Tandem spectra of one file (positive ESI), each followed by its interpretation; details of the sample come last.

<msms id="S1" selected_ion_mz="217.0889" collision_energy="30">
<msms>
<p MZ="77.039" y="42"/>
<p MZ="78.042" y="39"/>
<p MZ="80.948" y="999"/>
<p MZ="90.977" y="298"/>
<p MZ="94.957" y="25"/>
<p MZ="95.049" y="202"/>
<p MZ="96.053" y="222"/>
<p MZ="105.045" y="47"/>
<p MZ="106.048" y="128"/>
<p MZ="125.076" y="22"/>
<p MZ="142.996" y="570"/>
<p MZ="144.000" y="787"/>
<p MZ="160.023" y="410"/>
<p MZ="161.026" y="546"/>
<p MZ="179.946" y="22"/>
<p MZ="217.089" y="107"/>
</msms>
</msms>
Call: Mass differences fit C4H8 to 161.026. By mass alone: 95.049 C6H7O+. RT 779 s.

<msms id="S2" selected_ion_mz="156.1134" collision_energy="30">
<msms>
<p MZ="84.081" y="145" ann="C5H10N+ (loss of C2H4N2O)"/>
<p MZ="111.092" y="999" ann="C6H11N2+ (loss of CH3NO)"/>
<p MZ="112.076" y="64" ann="C6H10NO+ (loss of CH4N2)"/>
<p MZ="156.114" y="177" ann="C7H14N3O+ (precursor)"/>
</msms>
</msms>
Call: Likely formula C7H13N3O ([M+H]+, ion C7H14N3O+). RT 772 s.

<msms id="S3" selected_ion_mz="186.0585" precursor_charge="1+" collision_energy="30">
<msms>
<p MZ="84.960" y="7"/>
<p MZ="93.057" y="12" ann="C6H7N+•"/>
<p MZ="106.065" y="56" ann="C7H8N+ (loss of CH4O2S)"/>
<p MZ="168.048" y="21" ann="C8H10NOS+ (loss of H2O)"/>
<p MZ="186.058" y="999" ann="C8H12NO2S+ (precursor)"/>
</msms>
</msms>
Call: Ion formula probably C8H12NO2S+. The call may need more than this one scan. RT 777 s.

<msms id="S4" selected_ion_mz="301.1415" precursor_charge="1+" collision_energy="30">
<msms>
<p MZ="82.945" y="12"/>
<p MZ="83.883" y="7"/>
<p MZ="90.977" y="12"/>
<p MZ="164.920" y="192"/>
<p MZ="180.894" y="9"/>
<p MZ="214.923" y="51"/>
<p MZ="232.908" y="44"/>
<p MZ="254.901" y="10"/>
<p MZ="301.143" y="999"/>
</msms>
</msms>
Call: The ion is C16H22NaO4+. Another ion of the same compound would help confirm this. RT 772 s.

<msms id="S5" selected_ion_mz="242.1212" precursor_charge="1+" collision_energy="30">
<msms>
<p MZ="106.065" y="139" ann="C7H8N+"/>
<p MZ="191.985" y="9"/>
<p MZ="196.079" y="19" ann="C10H14NOS+ (loss of C2H6O)"/>
<p MZ="214.089" y="19" ann="C10H16NO2S+ (loss of C2H4)"/>
<p MZ="242.121" y="999" ann="C12H20NO2S+ (precursor)"/>
</msms>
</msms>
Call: Ion formula probably C12H20NO2S+. The call may need more than this one scan. RT 776 s.

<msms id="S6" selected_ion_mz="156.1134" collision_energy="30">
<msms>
<p MZ="84.081" y="157" ann="C5H10N+ (loss of C2H4N2O)"/>
<p MZ="111.092" y="999" ann="C6H11N2+ (loss of CH3NO)"/>
<p MZ="112.076" y="62" ann="C6H10NO+ (loss of CH4N2)"/>
<p MZ="156.113" y="161" ann="C7H14N3O+ (precursor)"/>
</msms>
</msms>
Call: Likely formula C7H13N3O ([M+H]+, ion C7H14N3O+). RT 775 s.

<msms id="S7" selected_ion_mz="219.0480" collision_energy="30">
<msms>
<p MZ="77.039" y="101" ann="C6H5+ phenyl"/>
<p MZ="82.945" y="377"/>
<p MZ="90.977" y="127"/>
<p MZ="95.049" y="588" ann="C6H7O+"/>
<p MZ="105.045" y="292"/>
<p MZ="141.001" y="813" ann="C6H5O2S+ (loss of C6H6)"/>
<p MZ="172.942" y="44"/>
<p MZ="190.954" y="138"/>
<p MZ="213.971" y="26"/>
<p MZ="219.048" y="999" ann="C12H11O2S+ (precursor)"/>
</msms>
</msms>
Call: Likely Diphenylsulfone, O=S(=O)(c1ccccc1)c1ccccc1 (C12H10O2S, [M+H]+). Likely class: Benzene and substituted derivatives. A better scan would help confirm this. RT 778 s.
Chance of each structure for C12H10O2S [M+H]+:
- Diphenylsulfone, O=S(=O)(c1ccccc1)c1ccccc1: 85%
- none of these: 15%

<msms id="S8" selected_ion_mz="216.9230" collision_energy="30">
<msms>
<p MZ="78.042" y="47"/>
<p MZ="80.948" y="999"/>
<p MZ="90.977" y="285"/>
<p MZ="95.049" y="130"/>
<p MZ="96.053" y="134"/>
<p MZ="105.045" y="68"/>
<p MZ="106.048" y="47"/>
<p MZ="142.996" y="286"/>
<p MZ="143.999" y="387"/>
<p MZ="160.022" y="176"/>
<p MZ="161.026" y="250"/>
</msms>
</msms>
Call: Likely salt cluster ion: C2O2ClF3Na3+. The spectrum may be mixed. RT 774 s.

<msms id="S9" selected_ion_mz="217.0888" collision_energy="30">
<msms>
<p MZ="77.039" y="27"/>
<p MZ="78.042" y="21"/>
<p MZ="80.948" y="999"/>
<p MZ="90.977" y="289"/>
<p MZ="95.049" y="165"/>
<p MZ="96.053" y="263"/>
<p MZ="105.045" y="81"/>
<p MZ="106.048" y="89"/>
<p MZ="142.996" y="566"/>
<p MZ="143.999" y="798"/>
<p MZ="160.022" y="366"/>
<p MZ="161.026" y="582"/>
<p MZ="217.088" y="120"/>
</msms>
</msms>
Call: Mass differences fit C4H8 to 161.026. By mass alone: 95.049 C6H7O+. RT 776 s.

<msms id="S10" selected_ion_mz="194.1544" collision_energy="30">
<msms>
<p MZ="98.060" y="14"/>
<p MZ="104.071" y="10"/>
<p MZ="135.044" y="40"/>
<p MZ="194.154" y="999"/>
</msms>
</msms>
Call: Ion formula probably C12H20NO+. A better scan would help confirm this. RT 771 s.

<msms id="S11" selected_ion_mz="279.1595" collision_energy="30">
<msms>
<p MZ="80.948" y="146"/>
<p MZ="149.024" y="999" ann="C8H5O3+"/>
</msms>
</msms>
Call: [M+H]+ of C16H22O4; a weak lead is Dibutyl phthalate, CCCCOC(=O)c1ccccc1C(=O)OCCCC or something close to it. RT 780 s.
Chance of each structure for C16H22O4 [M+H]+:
- Dibutyl phthalate, CCCCOC(=O)c1ccccc1C(=O)OCCCC: 58%
- Diisobutyl phthalate, CC(C)COC(=O)c1ccccc1C(=O)OCC(C)C: 7%
- none of these: 35%

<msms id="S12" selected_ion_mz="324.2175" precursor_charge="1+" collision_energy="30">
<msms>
<p MZ="80.948" y="62"/>
<p MZ="84.074" y="49"/>
<p MZ="149.024" y="999" ann="C8H5O3+"/>
<p MZ="196.982" y="61"/>
<p MZ="205.087" y="122"/>
<p MZ="219.280" y="103"/>
<p MZ="258.942" y="58"/>
</msms>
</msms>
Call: Likely formula C18H26O4 ([M+NH4]+, ion C18H30NO4+). RT 772 s.
Chance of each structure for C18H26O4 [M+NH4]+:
- 1-O-butyl 2-O-hexyl benzene-1,2-dicarboxylate, CCCCCCOC(=O)c1ccccc1C(=O)OCCCC: 12%
- none of these: 88%

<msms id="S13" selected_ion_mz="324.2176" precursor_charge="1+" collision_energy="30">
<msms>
<p MZ="124.932" y="67"/>
<p MZ="149.024" y="999" ann="C8H5O3+"/>
<p MZ="194.766" y="73"/>
<p MZ="304.226" y="92"/>
</msms>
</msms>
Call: Likely formula C18H26O4 ([M+NH4]+, ion C18H30NO4+). Likely class: Benzene and substituted derivatives. A better scan would help confirm this. RT 777 s.
Chance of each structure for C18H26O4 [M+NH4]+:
- 1-O-butyl 2-O-hexyl benzene-1,2-dicarboxylate, CCCCCCOC(=O)c1ccccc1C(=O)OCCCC: 10%
- none of these: 90%

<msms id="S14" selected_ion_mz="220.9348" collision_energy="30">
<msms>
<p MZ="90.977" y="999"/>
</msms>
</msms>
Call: Reads as inorganic or metal-containing ion. A better scan would help confirm this. RT 779 s.

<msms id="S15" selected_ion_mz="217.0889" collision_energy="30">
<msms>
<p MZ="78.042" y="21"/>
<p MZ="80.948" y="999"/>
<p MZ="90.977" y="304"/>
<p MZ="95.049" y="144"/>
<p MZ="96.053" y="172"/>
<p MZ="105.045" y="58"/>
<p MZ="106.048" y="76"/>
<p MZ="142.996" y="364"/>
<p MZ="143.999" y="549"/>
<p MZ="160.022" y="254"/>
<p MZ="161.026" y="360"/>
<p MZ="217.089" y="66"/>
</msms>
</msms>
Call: Mass differences fit C4H8 to 161.026. By mass alone: 95.049 C6H7O+. The spectrum may be mixed. RT 774 s.

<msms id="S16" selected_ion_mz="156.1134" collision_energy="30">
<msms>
<p MZ="84.081" y="154" ann="C5H10N+ (loss of C2H4N2O)"/>
<p MZ="111.092" y="999" ann="C6H11N2+ (loss of CH3NO)"/>
<p MZ="112.076" y="68" ann="C6H10NO+ (loss of CH4N2)"/>
<p MZ="156.113" y="186" ann="C7H14N3O+ (precursor)"/>
</msms>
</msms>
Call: Likely formula C7H13N3O ([M+H]+, ion C7H14N3O+). RT 778 s.

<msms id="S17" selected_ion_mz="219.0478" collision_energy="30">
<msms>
<p MZ="77.039" y="43" ann="C6H5+ phenyl"/>
<p MZ="80.948" y="20"/>
<p MZ="82.945" y="324"/>
<p MZ="90.977" y="128"/>
<p MZ="95.049" y="524" ann="C6H7O+"/>
<p MZ="105.045" y="254"/>
<p MZ="141.001" y="980" ann="C6H5O2S+ (loss of C6H6)"/>
<p MZ="154.932" y="25"/>
<p MZ="172.943" y="33"/>
<p MZ="190.953" y="64"/>
<p MZ="219.048" y="999" ann="C12H11O2S+ (precursor)"/>
</msms>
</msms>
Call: Likely Diphenylsulfone, O=S(=O)(c1ccccc1)c1ccccc1 (C12H10O2S, [M+H]+). A better scan would help confirm this. RT 776 s.
Chance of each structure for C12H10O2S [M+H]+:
- Diphenylsulfone, O=S(=O)(c1ccccc1)c1ccccc1: 85%
- none of these: 15%

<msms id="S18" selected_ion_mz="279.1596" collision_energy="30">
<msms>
<p MZ="80.948" y="141"/>
<p MZ="149.024" y="999" ann="C8H5O3+"/>
</msms>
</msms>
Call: [M+H]+ of C16H22O4; a weak lead is Dibutyl phthalate, CCCCOC(=O)c1ccccc1C(=O)OCCCC or something close to it. RT 778 s.
Chance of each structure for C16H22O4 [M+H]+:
- Dibutyl phthalate, CCCCOC(=O)c1ccccc1C(=O)OCCCC: 58%
- Diisobutyl phthalate, CC(C)COC(=O)c1ccccc1C(=O)OCC(C)C: 7%
- none of these: 35%

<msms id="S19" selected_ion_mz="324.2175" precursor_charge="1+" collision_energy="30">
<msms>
<p MZ="80.948" y="78"/>
<p MZ="112.105" y="65"/>
<p MZ="141.815" y="60"/>
<p MZ="144.828" y="66"/>
<p MZ="149.024" y="999" ann="C8H5O3+"/>
<p MZ="188.941" y="60"/>
<p MZ="205.086" y="81"/>
</msms>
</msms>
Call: Likely formula C18H26O4 ([M+NH4]+, ion C18H30NO4+). RT 775 s.
Chance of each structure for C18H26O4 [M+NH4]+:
- 1-O-butyl 2-O-hexyl benzene-1,2-dicarboxylate, CCCCCCOC(=O)c1ccccc1C(=O)OCCCC: 12%
- none of these: 88%

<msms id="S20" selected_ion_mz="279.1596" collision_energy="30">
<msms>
<p MZ="80.948" y="148"/>
<p MZ="149.024" y="999" ann="C8H5O3+"/>
</msms>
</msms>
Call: [M+H]+ of C16H22O4; a weak lead is Dibutyl phthalate, CCCCOC(=O)c1ccccc1C(=O)OCCCC or something close to it. RT 775 s.
Chance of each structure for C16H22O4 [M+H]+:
- Dibutyl phthalate, CCCCOC(=O)c1ccccc1C(=O)OCCCC: 58%
- Diisobutyl phthalate, CC(C)COC(=O)c1ccccc1C(=O)OCC(C)C: 7%
- none of these: 35%

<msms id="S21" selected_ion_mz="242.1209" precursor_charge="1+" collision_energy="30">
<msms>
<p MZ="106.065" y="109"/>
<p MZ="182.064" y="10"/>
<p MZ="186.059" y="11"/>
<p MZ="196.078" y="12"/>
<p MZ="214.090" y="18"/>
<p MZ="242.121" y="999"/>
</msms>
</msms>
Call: Mass differences fit C2H4 to 214.090, C2H6O to 196.078, C4H8 to 186.059. Ranked ion formulas (unconfirmed): C12H20NO2S+ 0.80. Top candidate: [M+H]+ of C12H19NO2S. Under C12H20NO2S+: fragment formulas: 214.090 C10H16NO2S+, 186.059 C8H12NO2S+, 182.064 C9H12NOS+, 106.065 C7H8N+. RT 779 s.

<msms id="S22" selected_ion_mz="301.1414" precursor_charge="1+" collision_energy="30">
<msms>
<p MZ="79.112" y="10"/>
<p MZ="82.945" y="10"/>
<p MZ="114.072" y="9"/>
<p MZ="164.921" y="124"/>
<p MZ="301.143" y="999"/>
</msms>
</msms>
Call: The ion is C16H22NaO4+. Another ion of the same compound would help confirm this. RT 775 s.

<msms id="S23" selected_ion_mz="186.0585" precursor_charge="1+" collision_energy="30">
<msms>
<p MZ="84.960" y="5"/>
<p MZ="93.057" y="11" ann="C6H7N+•"/>
<p MZ="106.065" y="56" ann="C7H8N+ (loss of CH4O2S)"/>
<p MZ="168.048" y="18" ann="C8H10NOS+ (loss of H2O)"/>
<p MZ="186.058" y="999" ann="C8H12NO2S+ (precursor)"/>
</msms>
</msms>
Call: Ion formula probably C8H12NO2S+. The call may need more than this one scan. RT 775 s.

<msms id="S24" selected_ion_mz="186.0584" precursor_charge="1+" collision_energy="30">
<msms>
<p MZ="84.960" y="7"/>
<p MZ="93.057" y="12" ann="C6H7N+•"/>
<p MZ="106.065" y="58" ann="C7H8N+ (loss of CH4O2S)"/>
<p MZ="168.048" y="20" ann="C8H10NOS+ (loss of H2O)"/>
<p MZ="186.058" y="999" ann="C8H12NO2S+ (precursor)"/>
</msms>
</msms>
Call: Ion formula probably C8H12NO2S+. The call may need more than this one scan. RT 772 s.

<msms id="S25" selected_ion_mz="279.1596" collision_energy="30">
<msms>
<p MZ="80.948" y="115"/>
<p MZ="149.023" y="999" ann="C8H5O3+"/>
</msms>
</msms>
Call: [M+H]+ of C16H22O4; a weak lead is Dibutyl phthalate, CCCCOC(=O)c1ccccc1C(=O)OCCCC or something close to it. RT 773 s.
Chance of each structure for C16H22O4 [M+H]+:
- Dibutyl phthalate, CCCCOC(=O)c1ccccc1C(=O)OCCCC: 58%
- Diisobutyl phthalate, CC(C)COC(=O)c1ccccc1C(=O)OCC(C)C: 7%
- none of these: 35%

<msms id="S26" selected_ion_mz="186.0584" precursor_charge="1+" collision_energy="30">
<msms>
<p MZ="84.960" y="6"/>
<p MZ="93.057" y="11" ann="C6H7N+•"/>
<p MZ="106.065" y="60" ann="C7H8N+ (loss of CH4O2S)"/>
<p MZ="168.048" y="20" ann="C8H10NOS+ (loss of H2O)"/>
<p MZ="186.058" y="999" ann="C8H12NO2S+ (precursor)"/>
</msms>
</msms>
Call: Ion formula probably C8H12NO2S+. The call may need more than this one scan. RT 779 s.

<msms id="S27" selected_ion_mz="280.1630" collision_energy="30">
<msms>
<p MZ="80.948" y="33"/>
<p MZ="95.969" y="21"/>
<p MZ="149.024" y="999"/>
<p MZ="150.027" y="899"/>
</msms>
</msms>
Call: [M+H]+ of C16H22O4; a weak lead is Dibutyl phthalate, CCCCOC(=O)c1ccccc1C(=O)OCCCC or something close to it. The selected precursor is its M+1 isotope peak. RT 778 s.

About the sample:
Species: Arabidopsis thaliana
Acquired on: Thermo Q Exactive HF hybrid Orbitrap
This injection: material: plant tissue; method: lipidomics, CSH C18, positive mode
Study: Arabidopsis Nit1 knockout metabolomics
